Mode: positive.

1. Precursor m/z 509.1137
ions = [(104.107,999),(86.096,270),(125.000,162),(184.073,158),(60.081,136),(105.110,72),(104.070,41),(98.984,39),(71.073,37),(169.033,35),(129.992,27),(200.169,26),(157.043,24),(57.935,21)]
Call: Small ions: 104.107 C5H14NO+, 86.096 C5H12N+, 60.081 C3H10N+. RT = 8.0 min

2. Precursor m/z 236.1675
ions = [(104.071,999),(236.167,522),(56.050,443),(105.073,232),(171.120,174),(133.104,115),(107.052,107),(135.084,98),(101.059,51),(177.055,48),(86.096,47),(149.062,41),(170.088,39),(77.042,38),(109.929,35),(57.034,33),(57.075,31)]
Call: Small ions: 104.071 C4H10NO2+. Tentative formulas, best first: C11H26NO2S+ (82% of fragment height). If right, neutral C11H25NO2S, [M+H]+. RT = 8.0 min

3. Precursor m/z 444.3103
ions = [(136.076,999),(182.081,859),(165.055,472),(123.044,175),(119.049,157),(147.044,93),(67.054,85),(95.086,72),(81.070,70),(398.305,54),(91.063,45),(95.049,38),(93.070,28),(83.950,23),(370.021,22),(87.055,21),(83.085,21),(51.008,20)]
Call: A weak lead: FA 18:2 amide of tyrosine, C27H41NO4, [M+H]+. Estimated probability 0.60. RT = 8.0 min

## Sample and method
Species: Mus musculus
MS platform: Q Exactive
Sample: genotype: Baat knockout; extract: 70% methanol; material: ileum
Data set: BAAT knockout mouse metabolome
